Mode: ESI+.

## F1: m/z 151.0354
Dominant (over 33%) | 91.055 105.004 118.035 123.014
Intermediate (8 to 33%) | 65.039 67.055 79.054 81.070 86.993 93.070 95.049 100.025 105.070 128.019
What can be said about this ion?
Fragments with one fitting formula: 95.049 C6H7O+, 79.054 C6H7+, 67.055 C5H7+, 65.039 C5H5+. Eluted at 2.5 min.

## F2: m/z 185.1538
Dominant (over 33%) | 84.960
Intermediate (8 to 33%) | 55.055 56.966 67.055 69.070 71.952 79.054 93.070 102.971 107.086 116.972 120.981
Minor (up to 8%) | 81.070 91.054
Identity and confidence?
Ion C11H21O2+, likely [M+H]+ of C11H20O2; structure open. Much of the strong signal is not assigned to this ion. Eluted at 2.5 min.

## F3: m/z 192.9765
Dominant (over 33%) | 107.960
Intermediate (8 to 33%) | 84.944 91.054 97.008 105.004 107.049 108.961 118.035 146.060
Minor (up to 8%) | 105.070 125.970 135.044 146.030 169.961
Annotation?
Not annotated. Eluted at 2.5 min.

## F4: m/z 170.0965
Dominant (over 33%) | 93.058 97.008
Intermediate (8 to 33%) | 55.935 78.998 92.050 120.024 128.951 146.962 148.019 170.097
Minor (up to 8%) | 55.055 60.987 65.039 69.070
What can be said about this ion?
Composition C12H12N+; not identified further. Eluted at 2.5 min.

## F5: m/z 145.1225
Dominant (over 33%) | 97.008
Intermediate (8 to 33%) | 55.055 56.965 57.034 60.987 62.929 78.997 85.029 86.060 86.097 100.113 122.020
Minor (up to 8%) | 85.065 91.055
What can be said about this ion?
Fragments with one fitting formula: 100.113 C6H14N+, 86.097 C5H12N+, 86.060 C4H8NO+, 85.065 C5H9O+, 57.034 C3H5O+, 55.055 C4H7+. Eluted at 2.6 min.

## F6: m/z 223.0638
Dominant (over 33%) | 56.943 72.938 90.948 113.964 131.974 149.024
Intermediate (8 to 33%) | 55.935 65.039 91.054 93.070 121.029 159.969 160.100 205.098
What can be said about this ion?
Likely iron adduct ion: FeC8H15N4+. Eluted at 2.6 min.

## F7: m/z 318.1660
Dominant (over 33%) | 72.082 [C4H10N+] 86.097 [C5H12N+]
Intermediate (8 to 33%) | 55.055 [C4H7+]
Minor (up to 8%) | 56.050 69.070 [C5H9+] 84.045 [C4H6NO+] 128.143 157.134 [C8H17N2O+ (C5H7NO5 lost)] 185.166
Which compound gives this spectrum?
Ion formula probably C13H24N3O6+. This spectrum alone may not be enough to confirm it. Eluted at 2.6 min.

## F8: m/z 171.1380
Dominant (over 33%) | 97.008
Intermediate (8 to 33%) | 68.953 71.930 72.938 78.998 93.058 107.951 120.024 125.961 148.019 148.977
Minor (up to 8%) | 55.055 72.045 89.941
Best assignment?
Ion C10H19O2+, likely [M+H]+ of C10H18O2; structure open. Much of the strong signal is not assigned to this ion. Eluted at 2.6 min.

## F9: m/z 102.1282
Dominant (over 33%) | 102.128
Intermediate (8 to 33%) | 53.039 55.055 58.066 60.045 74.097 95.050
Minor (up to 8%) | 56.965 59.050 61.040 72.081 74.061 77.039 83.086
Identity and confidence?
Tentatively Triethylamine, CCN(CC)CC (C6H15N, [M+H]+). Eluted at 2.6 min.

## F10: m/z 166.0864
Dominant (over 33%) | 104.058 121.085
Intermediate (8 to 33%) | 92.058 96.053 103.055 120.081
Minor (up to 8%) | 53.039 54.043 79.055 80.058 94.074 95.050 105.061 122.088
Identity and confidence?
Composition C9H12NO2+; not identified further. Much of the strong signal is not assigned to this ion. Eluted at 2.6 min.

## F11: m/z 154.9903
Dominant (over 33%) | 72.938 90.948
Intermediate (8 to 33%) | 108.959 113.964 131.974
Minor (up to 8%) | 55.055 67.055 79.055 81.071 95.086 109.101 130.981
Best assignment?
Likely iron adduct ion: FeC4H7N2O+. Eluted at 2.6 min.

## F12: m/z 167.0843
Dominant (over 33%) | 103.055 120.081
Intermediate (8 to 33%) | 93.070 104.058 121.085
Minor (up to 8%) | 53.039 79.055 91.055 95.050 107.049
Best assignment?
Fragments with one fitting formula: 103.055 C8H7+, 93.070 C7H9+, 91.055 C7H7+. Eluted at 2.6 min.

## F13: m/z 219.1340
Dominant (over 33%) | 60.045 [C2H6NO+ (C7H13NO3 lost)] 86.097 [C5H12N+ (C4H7NO4 lost)]
Intermediate (8 to 33%) | 69.071 [C5H9+ (C4H10N2O4 lost)] 132.102 [C6H14NO2+ (C3H5NO2 lost)] 173.128 [C8H17N2O2+ (CH2O2 lost)]
Minor (up to 8%) | 56.965 67.055 81.070 84.081 86.061 87.100 91.055 97.008 105.070
Which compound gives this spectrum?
[M+H]+ of C9H18N2O4; a weak lead is Serylleucine, CC(C)CC(NC(=O)C(N)CO)C(=O)O or something close to it. Likely class: Carboxylic acids and derivatives. Eluted at 2.6 min.
Possible structures for C9H18N2O4 [M+H]+ (probability): Serylleucine, CC(C)CC(NC(=O)C(N)CO)C(=O)O (63%); Ser-Ile, CCC(C)C(NC(=O)C(N)CO)C(=O)O (5%); something else (32%)

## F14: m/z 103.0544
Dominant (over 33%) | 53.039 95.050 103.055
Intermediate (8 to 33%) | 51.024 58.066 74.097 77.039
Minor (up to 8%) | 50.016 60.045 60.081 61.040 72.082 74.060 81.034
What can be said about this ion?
Composition C8H7+; not identified further. Eluted at 2.6 min.

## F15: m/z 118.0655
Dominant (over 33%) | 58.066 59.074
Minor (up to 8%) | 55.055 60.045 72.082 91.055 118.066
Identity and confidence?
Composition C8H8N+; not identified further. Eluted at 2.6 min.

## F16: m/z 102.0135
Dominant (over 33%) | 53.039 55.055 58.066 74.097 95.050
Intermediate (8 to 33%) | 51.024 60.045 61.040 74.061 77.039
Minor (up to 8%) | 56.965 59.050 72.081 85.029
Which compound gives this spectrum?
No annotation. Eluted at 2.6 min.

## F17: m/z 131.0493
Dominant (over 33%) | 103.055 [C8H7+ (CO lost)]
Intermediate (8 to 33%) | 53.039 72.938 86.097 87.005 95.050 97.008 113.964
Minor (up to 8%) | 56.966 90.948 96.010 104.058 105.045 108.959
What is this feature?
[M+H-H2O]+ of C9H8O2, probably Cinnamic acid, O=C(O)C=Cc1ccccc1. Eluted at 2.6 min.
Possible structures for C9H8O2 [M+H-H2O]+ (probability): Cinnamic acid, O=C(O)C=Cc1ccccc1 (70%); something else (30%)

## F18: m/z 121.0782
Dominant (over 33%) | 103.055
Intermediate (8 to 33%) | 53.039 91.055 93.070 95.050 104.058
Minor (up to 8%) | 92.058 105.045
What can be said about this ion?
Fragments with one fitting formula: 105.045 C6H5N2+, 93.070 C7H9+, 91.055 C7H7+, 53.039 C4H5+. Eluted at 2.7 min.

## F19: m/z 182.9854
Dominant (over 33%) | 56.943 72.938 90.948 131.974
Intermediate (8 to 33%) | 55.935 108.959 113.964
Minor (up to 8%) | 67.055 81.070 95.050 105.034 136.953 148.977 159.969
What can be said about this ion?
Reads as inorganic or metal-containing ion. Eluted at 2.7 min.

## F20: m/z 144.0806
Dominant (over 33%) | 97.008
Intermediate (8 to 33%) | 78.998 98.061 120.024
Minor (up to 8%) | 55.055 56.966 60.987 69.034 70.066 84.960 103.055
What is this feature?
Composition C10H10N+; not identified further. May be an in-source fragment. Much of the strong signal is not assigned to this ion. Eluted at 2.7 min.

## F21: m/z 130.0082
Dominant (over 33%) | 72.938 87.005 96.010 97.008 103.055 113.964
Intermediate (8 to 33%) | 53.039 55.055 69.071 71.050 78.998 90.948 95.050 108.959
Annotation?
Not annotated. Eluted at 2.7 min.

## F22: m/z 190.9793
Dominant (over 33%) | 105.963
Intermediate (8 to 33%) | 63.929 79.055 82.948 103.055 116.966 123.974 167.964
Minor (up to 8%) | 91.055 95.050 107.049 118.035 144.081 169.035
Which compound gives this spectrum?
Likely calcium adduct ion: CaC3H7N2O3S+. Eluted at 2.7 min.

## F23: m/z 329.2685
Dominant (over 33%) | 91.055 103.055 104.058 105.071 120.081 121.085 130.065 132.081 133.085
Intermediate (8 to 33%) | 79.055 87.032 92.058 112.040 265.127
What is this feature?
Fragments with one fitting formula: 132.081 C9H10N+, 130.065 C9H8N+, 120.081 C8H10N+, 112.040 C5H6NO2+, 105.071 C8H9+, 103.055 C8H7+, 91.055 C7H7+, 79.055 C6H7+. Eluted at 2.7 min.

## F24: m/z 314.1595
Dominant (over 33%) | 91.055 [C7H7+] 167.071 [C9H11O3+ (C6H13NO3 lost)]
Intermediate (8 to 33%) | 78.047 [C6H6+•] 93.070 [C7H9+] 95.049 [C6H7O+] 103.055 [C8H7+] 121.065 [C8H9O+ (C7H15NO5 lost)] 123.044 [C7H7O2+ (C8H17NO4 lost)] 149.060 [C9H9O2+ (C6H15NO4 lost)] 181.086 [C10H13O3+ (C5H11NO3 lost)] 211.097 [C11H15O4+ (C4H9NO2 lost)]
Minor (up to 8%) | 53.039 [C4H5+] 124.052 151.039 [C8H7O3+ (C7H17NO3 lost)]
Which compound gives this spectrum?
Ion formula probably C15H24NO6+. Eluted at 2.7 min.

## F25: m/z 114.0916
Dominant (over 33%) | 55.055 [C4H7+ (C2H5NO lost)] 69.071 [C5H9+ (CH3NO lost)] 71.030 73.066 [C4H9O+ (C2H3N lost)] 91.058 114.092 [C6H12NO+ (precursor)]
Intermediate (8 to 33%) | 53.003 [C3HO+ (C3H11N lost)] 67.055 [C5H7+ (CH5NO lost)] 72.081 [C4H10N+ (C2H2O lost)] 72.937 73.047 79.054 [C6H7+ (H2O + NH3 lost)] 80.035 97.065 [C6H9O+ (NH3 lost)]
What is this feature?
Composition C6H12NO+; not identified further. Eluted at 2.7 min.

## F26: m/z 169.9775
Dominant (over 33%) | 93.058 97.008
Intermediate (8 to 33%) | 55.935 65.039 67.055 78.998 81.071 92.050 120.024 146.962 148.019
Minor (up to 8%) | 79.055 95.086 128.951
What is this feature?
Unassigned. Eluted at 2.7 min.

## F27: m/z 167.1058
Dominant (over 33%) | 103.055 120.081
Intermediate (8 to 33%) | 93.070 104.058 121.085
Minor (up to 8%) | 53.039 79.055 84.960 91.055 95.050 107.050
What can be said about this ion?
Fragments with one fitting formula: 120.081 C8H10N+, 95.050 C6H7O+, 93.070 C7H9+, 91.055 C7H7+. Eluted at 2.7 min.

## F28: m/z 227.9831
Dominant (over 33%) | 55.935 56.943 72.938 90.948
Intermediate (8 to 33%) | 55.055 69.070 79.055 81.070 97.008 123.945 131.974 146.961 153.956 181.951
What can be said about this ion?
Reads as inorganic or metal-containing ion. Eluted at 2.8 min.

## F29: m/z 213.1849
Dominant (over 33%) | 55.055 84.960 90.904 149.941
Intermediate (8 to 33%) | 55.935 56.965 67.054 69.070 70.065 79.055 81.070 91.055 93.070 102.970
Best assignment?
Ion C13H25O2+, likely [M+H]+ of C13H24O2; structure open. Much of the strong signal is not assigned to this ion. Eluted at 2.8 min.

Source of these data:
MS platform: Thermo-Fisher Q-Orbitrap MS/MS
Preparation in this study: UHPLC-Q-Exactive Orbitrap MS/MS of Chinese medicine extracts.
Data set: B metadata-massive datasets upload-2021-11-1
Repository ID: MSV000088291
